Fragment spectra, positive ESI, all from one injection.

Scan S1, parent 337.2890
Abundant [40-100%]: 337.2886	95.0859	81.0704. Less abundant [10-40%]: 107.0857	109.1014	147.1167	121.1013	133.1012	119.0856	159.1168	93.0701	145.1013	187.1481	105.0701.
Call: By mass alone: 159.1168 C12H15+, 147.1167 C11H15+, 145.1013 C11H13+, 119.0856 C9H11+, 109.1014 C8H13+, 107.0857 C8H11+, 105.0701 C8H9+, 95.0859 C7H11+, 93.0701 C7H9+, 81.0704 C6H9+. Observed at 6.6 min.

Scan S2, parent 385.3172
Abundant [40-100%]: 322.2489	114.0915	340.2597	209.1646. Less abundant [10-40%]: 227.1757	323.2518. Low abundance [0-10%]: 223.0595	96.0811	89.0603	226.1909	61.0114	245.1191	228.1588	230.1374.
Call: By mass alone: 114.0915 C6H12NO+, 96.0811 C6H10N+, 89.0603 C4H9O2+. Observed at 1.6 min.

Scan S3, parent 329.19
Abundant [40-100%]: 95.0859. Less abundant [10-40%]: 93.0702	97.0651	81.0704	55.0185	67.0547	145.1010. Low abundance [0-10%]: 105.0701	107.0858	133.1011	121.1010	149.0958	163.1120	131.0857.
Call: By mass alone: 163.1120 C11H15O+, 149.0958 C10H13O+, 145.1010 C11H13+, 107.0858 C8H11+, 105.0701 C8H9+, 97.0651 C6H9O+, 95.0859 C7H11+, 93.0702 C7H9+, 81.0704 C6H9+, 67.0547 C5H7+. Observed at 4.2 min.

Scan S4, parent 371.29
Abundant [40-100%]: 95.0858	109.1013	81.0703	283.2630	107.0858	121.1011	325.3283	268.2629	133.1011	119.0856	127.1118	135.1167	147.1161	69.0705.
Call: By mass alone: 127.1118 C8H15O+, 119.0856 C9H11+, 109.1013 C8H13+, 107.0858 C8H11+, 95.0858 C7H11+, 81.0703 C6H9+. Observed at 6.3 min.

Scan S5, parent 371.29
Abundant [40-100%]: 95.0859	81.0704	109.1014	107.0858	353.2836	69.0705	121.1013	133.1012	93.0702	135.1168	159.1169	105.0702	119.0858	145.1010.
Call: By mass alone: 159.1169 C12H15+, 145.1010 C11H13+, 119.0858 C9H11+, 109.1014 C8H13+, 107.0858 C8H11+, 105.0702 C8H9+, 95.0859 C7H11+, 93.0702 C7H9+, 81.0704 C6H9+. Observed at 6.8 min.

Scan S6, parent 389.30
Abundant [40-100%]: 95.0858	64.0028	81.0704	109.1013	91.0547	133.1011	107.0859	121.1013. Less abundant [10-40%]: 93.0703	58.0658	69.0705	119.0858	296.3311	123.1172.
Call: By mass alone: 123.1172 C9H15+, 119.0858 C9H11+, 109.1013 C8H13+, 107.0859 C8H11+, 95.0858 C7H11+, 93.0703 C7H9+, 91.0547 C7H7+, 81.0704 C6H9+, 69.0705 C5H9+. Possible markers: 91.0547 (benzyl or tropylium). Observed at 6.9 min.

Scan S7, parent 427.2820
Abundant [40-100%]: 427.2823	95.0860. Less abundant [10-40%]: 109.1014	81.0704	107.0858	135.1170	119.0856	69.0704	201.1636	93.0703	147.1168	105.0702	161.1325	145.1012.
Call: By mass alone: 161.1325 C12H17+, 147.1168 C11H15+, 145.1012 C11H13+, 119.0856 C9H11+, 109.1014 C8H13+, 107.0858 C8H11+, 105.0702 C8H9+, 95.0860 C7H11+, 93.0703 C7H9+, 81.0704 C6H9+, 69.0704 C5H9+. Observed at 5.8 min.

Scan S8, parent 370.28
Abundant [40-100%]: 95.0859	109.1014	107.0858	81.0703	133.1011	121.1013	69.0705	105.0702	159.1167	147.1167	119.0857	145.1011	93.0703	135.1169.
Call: By mass alone: 159.1167 C12H15+, 147.1167 C11H15+, 145.1011 C11H13+, 119.0857 C9H11+, 109.1014 C8H13+, 107.0858 C8H11+, 105.0702 C8H9+, 95.0859 C7H11+, 93.0703 C7H9+, 81.0703 C6H9+, 69.0705 C5H9+. Observed at 5.8 min.

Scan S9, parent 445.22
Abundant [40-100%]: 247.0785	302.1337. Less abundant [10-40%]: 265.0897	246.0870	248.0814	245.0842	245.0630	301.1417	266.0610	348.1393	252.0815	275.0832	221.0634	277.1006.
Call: Unknown. Observed at 7.2 min.

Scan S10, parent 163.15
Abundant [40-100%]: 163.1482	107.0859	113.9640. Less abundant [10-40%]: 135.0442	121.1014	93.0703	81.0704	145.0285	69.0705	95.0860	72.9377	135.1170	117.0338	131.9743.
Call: By mass alone: 107.0859 C8H11+, 95.0860 C7H11+, 93.0703 C7H9+, 81.0704 C6H9+. Observed at 7.3 min.

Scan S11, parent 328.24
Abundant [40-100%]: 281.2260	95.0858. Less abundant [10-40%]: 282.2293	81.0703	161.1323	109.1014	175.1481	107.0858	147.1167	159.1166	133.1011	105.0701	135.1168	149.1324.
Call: By mass alone: 161.1323 C12H17+, 159.1166 C12H15+, 149.1324 C11H17+, 147.1167 C11H15+, 109.1014 C8H13+, 107.0858 C8H11+, 105.0701 C8H9+, 95.0858 C7H11+, 81.0703 C6H9+. Observed at 6.7 min.

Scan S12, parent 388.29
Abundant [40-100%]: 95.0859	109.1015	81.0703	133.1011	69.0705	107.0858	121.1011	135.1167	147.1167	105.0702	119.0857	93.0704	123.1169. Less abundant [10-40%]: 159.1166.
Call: By mass alone: 159.1166 C12H15+, 147.1167 C11H15+, 123.1169 C9H15+, 119.0857 C9H11+, 109.1015 C8H13+, 107.0858 C8H11+, 105.0702 C8H9+, 95.0859 C7H11+, 93.0704 C7H9+, 81.0703 C6H9+. Observed at 5.8 min.

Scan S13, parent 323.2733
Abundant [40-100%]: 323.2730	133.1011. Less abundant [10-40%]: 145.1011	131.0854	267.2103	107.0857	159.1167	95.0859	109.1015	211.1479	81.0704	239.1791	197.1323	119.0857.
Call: By mass alone: 159.1167 C12H15+, 145.1011 C11H13+, 131.0854 C10H11+, 119.0857 C9H11+, 109.1015 C8H13+, 107.0857 C8H11+, 95.0859 C7H11+, 81.0704 C6H9+. Observed at 6.4 min.

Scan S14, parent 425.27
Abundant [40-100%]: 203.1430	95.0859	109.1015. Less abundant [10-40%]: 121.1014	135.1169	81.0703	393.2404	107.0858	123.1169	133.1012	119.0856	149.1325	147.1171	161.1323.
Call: By mass alone: 161.1323 C12H17+, 149.1325 C11H17+, 147.1171 C11H15+, 123.1169 C9H15+, 119.0856 C9H11+, 109.1015 C8H13+, 107.0858 C8H11+, 95.0859 C7H11+, 81.0703 C6H9+. Observed at 6.6 min.

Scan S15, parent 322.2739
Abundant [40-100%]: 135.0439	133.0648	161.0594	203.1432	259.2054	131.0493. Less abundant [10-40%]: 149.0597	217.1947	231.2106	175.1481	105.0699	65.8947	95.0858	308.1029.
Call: By mass alone: 105.0699 C8H9+, 95.0858 C7H11+. Observed at 4.8 min.

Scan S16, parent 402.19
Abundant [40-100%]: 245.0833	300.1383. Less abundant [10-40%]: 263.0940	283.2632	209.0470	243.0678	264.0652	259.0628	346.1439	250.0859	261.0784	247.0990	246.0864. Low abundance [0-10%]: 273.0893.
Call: No confident match or formula. Observed at 7.2 min.

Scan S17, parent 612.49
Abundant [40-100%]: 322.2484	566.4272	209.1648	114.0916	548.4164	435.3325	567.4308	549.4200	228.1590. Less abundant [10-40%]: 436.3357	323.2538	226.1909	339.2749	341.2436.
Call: By mass alone: 114.0916 C6H12NO+. Observed at 2.1 min.

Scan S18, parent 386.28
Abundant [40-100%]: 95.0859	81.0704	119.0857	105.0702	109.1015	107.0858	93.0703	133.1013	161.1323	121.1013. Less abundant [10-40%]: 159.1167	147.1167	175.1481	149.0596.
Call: By mass alone: 161.1323 C12H17+, 159.1167 C12H15+, 147.1167 C11H15+, 119.0857 C9H11+, 109.1015 C8H13+, 107.0858 C8H11+, 105.0702 C8H9+, 95.0859 C7H11+, 93.0703 C7H9+, 81.0704 C6H9+. Observed at 6.6 min.

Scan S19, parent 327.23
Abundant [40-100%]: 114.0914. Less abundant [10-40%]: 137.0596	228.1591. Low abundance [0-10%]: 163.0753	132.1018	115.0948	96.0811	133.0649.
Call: By mass alone: 114.0914 C6H12NO+. Observed at 2.3 min.

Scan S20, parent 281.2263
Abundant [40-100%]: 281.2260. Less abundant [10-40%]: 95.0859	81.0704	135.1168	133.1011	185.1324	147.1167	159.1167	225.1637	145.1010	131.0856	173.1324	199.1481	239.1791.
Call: By mass alone: 173.1324 C13H17+, 159.1167 C12H15+, 147.1167 C11H15+, 145.1010 C11H13+, 131.0856 C10H11+, 95.0859 C7H11+, 81.0704 C6H9+. Observed at 6.7 min.

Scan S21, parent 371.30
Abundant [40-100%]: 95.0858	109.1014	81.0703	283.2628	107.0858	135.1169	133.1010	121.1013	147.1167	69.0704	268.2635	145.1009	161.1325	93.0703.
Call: By mass alone: 161.1325 C12H17+, 147.1167 C11H15+, 145.1009 C11H13+, 109.1014 C8H13+, 107.0858 C8H11+, 95.0858 C7H11+, 93.0703 C7H9+, 81.0703 C6H9+, 69.0704 C5H9+. Observed at 6.2 min.

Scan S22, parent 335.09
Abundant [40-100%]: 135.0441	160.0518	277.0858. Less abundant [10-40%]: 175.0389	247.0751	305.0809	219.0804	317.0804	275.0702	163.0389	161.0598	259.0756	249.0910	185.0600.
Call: Unknown. Observed at 4.7 min.

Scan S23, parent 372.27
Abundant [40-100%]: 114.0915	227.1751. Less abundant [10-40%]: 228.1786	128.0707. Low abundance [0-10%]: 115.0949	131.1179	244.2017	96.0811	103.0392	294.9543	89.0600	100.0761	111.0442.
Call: By mass alone: 131.1179 C6H15N2O+, 128.0707 C6H10NO2+, 114.0915 C6H12NO+, 103.0392 C4H7O3+, 96.0811 C6H10N+. Observed at 1.3 min.

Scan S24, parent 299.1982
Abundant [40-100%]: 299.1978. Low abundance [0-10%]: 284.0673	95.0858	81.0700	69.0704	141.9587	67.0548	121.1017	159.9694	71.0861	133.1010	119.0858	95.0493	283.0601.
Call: By mass alone: 119.0858 C9H11+, 95.0858 C7H11+, 95.0493 C6H7O+, 81.0700 C6H9+, 71.0861 C5H11+, 69.0704 C5H9+, 67.0548 C5H7+. Observed at 4.8 min.

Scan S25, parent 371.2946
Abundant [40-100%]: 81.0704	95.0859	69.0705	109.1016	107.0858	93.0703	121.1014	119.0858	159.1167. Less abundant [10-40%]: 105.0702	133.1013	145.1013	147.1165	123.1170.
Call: By mass alone: 159.1167 C12H15+, 147.1165 C11H15+, 145.1013 C11H13+, 123.1170 C9H15+, 119.0858 C9H11+, 109.1016 C8H13+, 107.0858 C8H11+, 105.0702 C8H9+, 95.0859 C7H11+, 93.0703 C7H9+, 81.0704 C6H9+. Observed at 7.6 min.

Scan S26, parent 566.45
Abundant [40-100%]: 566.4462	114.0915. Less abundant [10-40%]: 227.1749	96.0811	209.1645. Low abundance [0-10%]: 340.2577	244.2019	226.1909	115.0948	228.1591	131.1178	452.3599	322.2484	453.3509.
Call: By mass alone: 131.1178 C6H15N2O+, 114.0915 C6H12NO+, 96.0811 C6H10N+. Observed at 1.9 min.

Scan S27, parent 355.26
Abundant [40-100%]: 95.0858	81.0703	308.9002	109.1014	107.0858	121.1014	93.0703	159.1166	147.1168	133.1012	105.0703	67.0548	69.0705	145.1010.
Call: By mass alone: 159.1166 C12H15+, 147.1168 C11H15+, 145.1010 C11H13+, 109.1014 C8H13+, 107.0858 C8H11+, 105.0703 C8H9+, 95.0858 C7H11+, 93.0703 C7H9+, 81.0703 C6H9+. Observed at 6.6 min.

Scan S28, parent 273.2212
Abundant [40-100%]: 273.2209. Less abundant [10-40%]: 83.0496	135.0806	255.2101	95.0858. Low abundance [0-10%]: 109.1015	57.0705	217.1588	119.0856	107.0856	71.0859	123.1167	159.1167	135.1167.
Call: By mass alone: 159.1167 C12H15+, 135.0806 C9H11O+, 123.1167 C9H15+, 119.0856 C9H11+, 109.1015 C8H13+, 107.0856 C8H11+, 95.0858 C7H11+, 83.0496 C5H7O+, 71.0859 C5H11+. Observed at 5.1 min.

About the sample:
Sample origin: Euphorbiaceae
MS platform: Q-Exactive Plus
Preparation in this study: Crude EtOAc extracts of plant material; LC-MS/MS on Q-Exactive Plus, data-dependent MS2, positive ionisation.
Method: Q-Exactive Plus, ddMS2, positive mode
Material: plant crude extract
Extract: ethyl acetate
Setting: New Caledonia
Project: New Caledonian Euphorbiaceae part2
